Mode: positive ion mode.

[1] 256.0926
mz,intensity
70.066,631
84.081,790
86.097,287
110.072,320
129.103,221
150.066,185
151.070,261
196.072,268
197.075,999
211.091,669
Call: Precursor loses C2H4O2 to 196.072. Low-mass fragments fit 129.103 C6H13N2O+, 110.072 C5H8N3+, 86.097 C5H12N+, 84.081 C5H10N+, 70.066 C4H8N+. Commonly read as 110.072 (histidine immonium), 86.097 (leucine or isoleucine immonium), 84.081 (lysine or pipecolate immonium), though other structures fit. RT 147 s.

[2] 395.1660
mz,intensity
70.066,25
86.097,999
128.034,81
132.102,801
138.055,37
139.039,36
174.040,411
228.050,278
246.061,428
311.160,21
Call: Tentative composition C15H27N2O10+. Class: Carboxylic acids and derivatives. RT 111 s.
Assigned peaks: m/z 86.097 C5H12N+; m/z 128.034 C5H6NO3+; m/z 132.102 C6H14NO2+; m/z 174.040 C6H8NO5+; m/z 246.061 C9H12NO7+ (loss of C6H15NO3)

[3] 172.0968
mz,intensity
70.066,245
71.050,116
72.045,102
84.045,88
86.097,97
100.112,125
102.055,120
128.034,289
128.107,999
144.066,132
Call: Ion C8H14NO3+, likely [M+H]+ of C8H13NO3; structure open. RT 124 s.
Assigned peaks: m/z 70.066 C4H8N+ (loss of C4H6O3); m/z 71.050 C4H7O+ (loss of C4H7NO2); m/z 72.045 C3H6NO+ (loss of C5H8O2); m/z 84.045 C4H6NO+ (loss of C4H8O2); m/z 86.097 C5H12N+ (loss of C3H2O3); m/z 100.112 C6H14N+ (loss of C2O3); m/z 102.055 C4H8NO2+ (loss of C4H6O); m/z 128.034 C5H6NO3+ (loss of C3H8); m/z 128.107 C7H14NO+ (loss of CO2); m/z 144.066 C6H10NO3+ (loss of C2H4)

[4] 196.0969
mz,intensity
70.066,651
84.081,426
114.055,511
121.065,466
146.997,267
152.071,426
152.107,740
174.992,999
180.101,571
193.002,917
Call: The ion is C10H14NO3+. RT 139 s.
Assigned peaks: m/z 70.066 C4H8N+ (loss of C6H6O3); m/z 84.081 C5H10N+ (loss of C5H4O3); m/z 114.055 C5H8NO2+ (loss of C5H6O); m/z 121.065 C8H9O+ (loss of C2H5NO2); m/z 152.071 C8H10NO2+ (loss of C2H4O); m/z 152.107 C9H14NO+ (loss of CO2)

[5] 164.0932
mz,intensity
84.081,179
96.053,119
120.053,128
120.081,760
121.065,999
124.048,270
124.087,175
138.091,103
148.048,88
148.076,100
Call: Low-mass fragments fit 121.065 C8H9O+, 120.081 C8H10N+, 84.081 C5H10N+. Commonly read as 120.081 (phenylalanine immonium), 84.081 (lysine or pipecolate immonium), though other structures fit. RT 142 s.

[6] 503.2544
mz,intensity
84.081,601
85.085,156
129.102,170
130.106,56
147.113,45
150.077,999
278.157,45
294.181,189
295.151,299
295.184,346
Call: Low-mass fragments fit 150.077 C6H8N5+, 129.102 C6H13N2O+, 84.081 C5H10N+. Commonly read as 84.081 (lysine or pipecolate immonium), though other structures fit. RT 137 s.

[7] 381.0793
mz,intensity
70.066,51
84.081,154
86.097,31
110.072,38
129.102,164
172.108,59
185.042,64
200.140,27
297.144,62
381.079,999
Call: Low-mass fragments fit 172.108 C7H14N3O2+, 129.102 C6H13N2O+, 110.072 C5H8N3+, 86.097 C5H12N+, 84.081 C5H10N+, 70.066 C4H8N+. Commonly read as 110.072 (histidine immonium), 86.097 (leucine or isoleucine immonium), 84.081 (lysine or pipecolate immonium), though other structures fit. RT 117 s.

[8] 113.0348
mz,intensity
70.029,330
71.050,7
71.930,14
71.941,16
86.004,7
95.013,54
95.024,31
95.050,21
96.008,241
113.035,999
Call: [M+H]+ of C4H4N2O2, probably Uracil, O=c1cc[nH]c(=O)[nH]1. Class: Diazines. RT 136 s.
Candidates for C4H4N2O2 [M+H]+, with the chance of each: Uracil, O=c1cc[nH]c(=O)[nH]1 0.80; none of these 0.20
Assigned peaks: m/z 70.029 C3H4NO+ (loss of HNCO); m/z 95.024 C4H3N2O+ (loss of H2O); m/z 96.008 C4H2NO2+ (loss of NH3); m/z 113.035 C4H5N2O2+ (precursor)

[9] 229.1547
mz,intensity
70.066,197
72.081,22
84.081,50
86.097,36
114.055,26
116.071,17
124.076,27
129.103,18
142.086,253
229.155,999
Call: The ion is C11H21N2O3+. Class: Carboxylic acids and derivatives. RT 151 s.
Candidates for C11H20N2O3 [M]+, with the chance of each: Tmap, CC(C(=O)N1CCCC1C(=O)[O-])[N+](C)(C)C 0.53; none of these 0.47
Assigned peaks: m/z 70.066 C4H8N+ (loss of C7H13NO3); m/z 72.081 C4H10N+ (loss of C7H11NO3); m/z 84.081 C5H10N+ (loss of C6H11NO3); m/z 86.097 C5H12N+ (loss of C6H9NO3); m/z 114.055 C5H8NO2+ (loss of C6H13NO); m/z 116.071 C5H10NO2+ (loss of C6H11NO); m/z 124.076 C7H10NO+ (loss of C4H11NO2); m/z 129.103 C6H13N2O+ (loss of C5H8O2); m/z 142.086 C7H12NO2+ (loss of C4H9NO); m/z 229.155 C11H21N2O3+ (precursor)

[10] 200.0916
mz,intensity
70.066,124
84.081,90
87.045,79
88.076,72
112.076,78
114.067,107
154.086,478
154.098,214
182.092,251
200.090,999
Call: Precursor loses CH2O2 to 154.086. Low-mass fragments fit 154.098 C7H12N3O+, 154.086 C8H12NO2+, 112.076 C6H10NO+, 88.076 C4H10NO+, 87.045 C4H7O2+, 84.081 C5H10N+, 70.066 C4H8N+. Commonly read as 84.081 (lysine or pipecolate immonium), 70.066 (proline immonium), though other structures fit. RT 106 s.

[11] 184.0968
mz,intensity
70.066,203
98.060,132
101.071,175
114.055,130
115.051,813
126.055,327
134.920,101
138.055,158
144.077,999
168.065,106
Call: Tentative composition C9H14NO3+. This ion alone may not settle the call. RT 145 s.

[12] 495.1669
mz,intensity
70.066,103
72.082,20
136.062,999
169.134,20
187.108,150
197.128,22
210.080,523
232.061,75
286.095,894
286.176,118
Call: Low-mass fragments fit 136.062 C5H6N5+, 70.066 C4H8N+. Commonly read as 136.062 (protonated adenine), though other structures fit. RT 142 s.

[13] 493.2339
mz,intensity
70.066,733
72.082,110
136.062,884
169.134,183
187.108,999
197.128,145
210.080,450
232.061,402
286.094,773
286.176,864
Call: Low-mass fragments fit 169.134 C9H17N2O+, 136.062 C5H6N5+, 70.066 C4H8N+. Commonly read as 136.062 (protonated adenine), 70.066 (proline immonium), though other structures fit. RT 138 s.

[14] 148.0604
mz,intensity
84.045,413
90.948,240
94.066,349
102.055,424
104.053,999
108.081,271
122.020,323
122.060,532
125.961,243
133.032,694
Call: Ion C5H10NO4+, likely [M+H]+ of C5H9NO4; structure open. Much of the strong signal is not assigned to this ion. RT 134 s.

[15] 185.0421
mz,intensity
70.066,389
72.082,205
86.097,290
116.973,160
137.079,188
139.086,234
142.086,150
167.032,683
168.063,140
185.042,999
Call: Precursor loses H2O to 167.032. RT 127 s.

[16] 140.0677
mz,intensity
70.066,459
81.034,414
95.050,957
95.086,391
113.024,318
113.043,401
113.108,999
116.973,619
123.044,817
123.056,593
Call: Low-mass fragments fit 95.086 C7H11+, 70.066 C4H8N+. Commonly read as 70.066 (proline immonium), though other structures fit. RT 128 s.

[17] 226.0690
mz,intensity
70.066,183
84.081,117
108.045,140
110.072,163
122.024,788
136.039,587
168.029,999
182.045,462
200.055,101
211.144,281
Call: Tentative composition C8H13NNaO5+. This ion alone may not settle the call. RT 140 s.

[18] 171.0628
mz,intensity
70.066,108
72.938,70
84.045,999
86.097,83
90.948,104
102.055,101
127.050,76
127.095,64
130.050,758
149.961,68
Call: Low-mass fragments fit 130.050 C5H8NO3+, 127.050 C5H7N2O2+, 102.055 C4H8NO2+. RT 133 s.

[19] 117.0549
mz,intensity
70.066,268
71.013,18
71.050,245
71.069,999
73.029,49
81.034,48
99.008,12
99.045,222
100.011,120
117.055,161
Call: Precursor loses H2O to 99.045, CH2O2 to 71.050. Low-mass fragments fit 99.045 C5H7O2+, 71.050 C4H7O+. RT 149 s.

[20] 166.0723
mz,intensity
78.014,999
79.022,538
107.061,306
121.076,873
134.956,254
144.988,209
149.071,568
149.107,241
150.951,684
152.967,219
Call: Tentative composition C6H8N5O+. The call may need more than this one scan. Much of the strong signal is not assigned to this ion. RT 105 s.

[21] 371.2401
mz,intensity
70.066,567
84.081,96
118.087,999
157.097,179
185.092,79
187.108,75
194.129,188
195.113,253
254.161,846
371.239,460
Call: Tentatively Arg-Val-Pro, CC(C)C(NC(=O)C(N)CCCN=C(N)N)C(=O)N1CCCC1C(=O)O or a related isomer (C16H30N6O4, [M+H]+). Class: Carboxylic acids and derivatives. This scan alone may not settle the call. RT 119 s.
Candidates for C16H30N6O4 [M+H]+, with the chance of each: Arg-Val-Pro, CC(C)C(NC(=O)C(N)CCCN=C(N)N)C(=O)N1CCCC1C(=O)O 0.61; none of these 0.39
Assigned peaks: m/z 70.066 C4H8N+; m/z 84.081 C5H10N+; m/z 118.087 C5H12NO2+; m/z 157.097 C7H13N2O2+; m/z 185.092 C8H13N2O3+ (loss of C8H18N4O); m/z 187.108 C8H15N2O3+ (loss of C8H16N4O); m/z 194.129 C10H16N3O+ (loss of C6H15N3O3); m/z 195.113 C10H15N2O2+ (loss of C6H16N4O2); m/z 254.161 C11H20N5O2+ (loss of C5H11NO2); m/z 371.239 C16H31N6O4+ (precursor)

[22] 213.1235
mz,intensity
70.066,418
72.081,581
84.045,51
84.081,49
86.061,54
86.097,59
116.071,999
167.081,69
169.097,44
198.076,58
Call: Ion C10H17N2O3+, likely [M+H]+ of C10H16N2O3; structure open. Class: Carboxylic acids and derivatives. This scan alone may not settle the call. RT 129 s.
Candidates for C10H16N2O3 [M+H]+, with the chance of each: Pro-Pro, O=C(O)C1CCCN1C(=O)C1CCCN1 0.26; none of these 0.74
Assigned peaks: m/z 70.066 C4H8N+ (loss of C6H9NO3); m/z 72.081 C4H10N+ (loss of C6H7NO3); m/z 84.045 C4H6NO+ (loss of C6H11NO2); m/z 84.081 C5H10N+ (loss of C5H7NO3); m/z 86.061 C4H8NO+ (loss of C6H9NO2); m/z 86.097 C5H12N+ (loss of C5H5NO3); m/z 116.071 C5H10NO2+ (loss of C5H7NO); m/z 167.081 C8H11N2O2+ (loss of C2H6O); m/z 169.097 C8H13N2O2+ (loss of C2H4O)

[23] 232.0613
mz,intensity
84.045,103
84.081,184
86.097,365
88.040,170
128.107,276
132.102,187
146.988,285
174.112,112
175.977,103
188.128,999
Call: Tentative composition C7H15NNaO4S+. RT 126 s.
Assigned peaks: m/z 84.045 C4H6NO+ (loss of C3H9NaO3S); m/z 84.081 C5H10N+ (loss of C2H5NaO4S); m/z 86.097 C5H12N+ (loss of C2H3NaO4S); m/z 88.040 C3H6NO2+ (loss of C4H9NaO2S); m/z 128.107 C7H14NO+ (loss of HNaO3S); m/z 132.102 C6H14NO2+ (loss of CHNaO2S)

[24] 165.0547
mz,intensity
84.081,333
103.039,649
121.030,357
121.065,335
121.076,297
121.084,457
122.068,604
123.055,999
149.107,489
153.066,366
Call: Precursor loses CO2 to 121.065. Low-mass fragments fit 123.055 C6H7N2O+, 121.065 C8H9O+, 103.039 C4H7O3+. RT 139 s.

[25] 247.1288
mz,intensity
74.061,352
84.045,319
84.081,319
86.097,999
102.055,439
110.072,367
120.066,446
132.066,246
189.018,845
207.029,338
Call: Ion C10H19N2O5+, likely [M+H]+ of C10H18N2O5; structure open. Class: Carboxylic acids and derivatives. RT 105 s.
Assigned peaks: m/z 74.061 C3H8NO+ (loss of C7H11NO4); m/z 84.045 C4H6NO+ (loss of C6H13NO4); m/z 84.081 C5H10N+ (loss of C5H9NO5); m/z 86.097 C5H12N+ (loss of C5H7NO5); m/z 102.055 C4H8NO2+ (loss of C6H11NO3); m/z 120.066 C4H10NO3+ (loss of C6H9NO2); m/z 132.066 C5H10NO3+ (loss of C5H9NO2)

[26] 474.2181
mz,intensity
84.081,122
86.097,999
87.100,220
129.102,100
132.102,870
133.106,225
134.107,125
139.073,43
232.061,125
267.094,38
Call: Low-mass fragments fit 132.102 C6H14NO2+, 129.102 C6H13N2O+, 86.097 C5H12N+, 84.081 C5H10N+. Commonly read as 86.097 (leucine or isoleucine immonium), though other structures fit. RT 112 s.

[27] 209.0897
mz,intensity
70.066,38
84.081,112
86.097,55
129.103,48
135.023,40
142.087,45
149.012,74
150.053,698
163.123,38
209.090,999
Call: Ion C8H14N2NaO3+, likely [M+Na]+ of C8H14N2O3; structure open. RT 151 s.
Candidates for C8H14N2O3 [M+Na]+, with the chance of each: 1-(3-amino-3-oxopropyl)pyrrolidine-2-carboxylic acid, NC(=O)CCN1CCCC1C(=O)O 0.45; 4-[(4-amino-4-oxobutan-2-yl)amino]but-2-enoic acid, CC(CC(N)=O)NCC=CC(=O)O 0.05; none of these 0.50
Assigned peaks: m/z 70.066 C4H8N+ (loss of C4H6NNaO3); m/z 84.081 C5H10N+ (loss of C3H4NNaO3); m/z 86.097 C5H12N+ (loss of C3H2NNaO3); m/z 129.103 C6H13N2O+ (loss of C2HNaO2); m/z 142.087 C7H12NO2+ (loss of CH2NNaO); m/z 150.053 C6H9NNaO2+ (loss of C2H5NO); m/z 209.090 C8H14N2NaO3+ (precursor)

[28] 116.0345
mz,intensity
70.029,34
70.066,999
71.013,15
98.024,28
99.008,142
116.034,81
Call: The ion is C4H6NO3+. Much of the strong signal is not assigned to this ion. RT 149 s.

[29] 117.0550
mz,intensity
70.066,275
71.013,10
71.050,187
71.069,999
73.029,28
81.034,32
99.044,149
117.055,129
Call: Precursor loses H2O to 99.044, CH2O2 to 71.050. Low-mass fragments fit 99.044 C5H7O2+, 71.050 C4H7O+. RT 116 s.

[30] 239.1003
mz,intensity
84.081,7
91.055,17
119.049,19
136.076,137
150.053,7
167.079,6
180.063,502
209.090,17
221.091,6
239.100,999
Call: Tentative composition C9H16N2NaO4+. RT 141 s.
Assigned peaks: m/z 136.076 C8H10NO+ (loss of CH6NNaO3); m/z 180.063 C7H11NNaO3+ (loss of C2H5NO); m/z 239.100 C9H16N2NaO4+ (precursor)

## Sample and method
This injection: run type: blank
Dataset: Streptomyces clavuligerus Lab
Tags: Specialized metabolites
MassIVE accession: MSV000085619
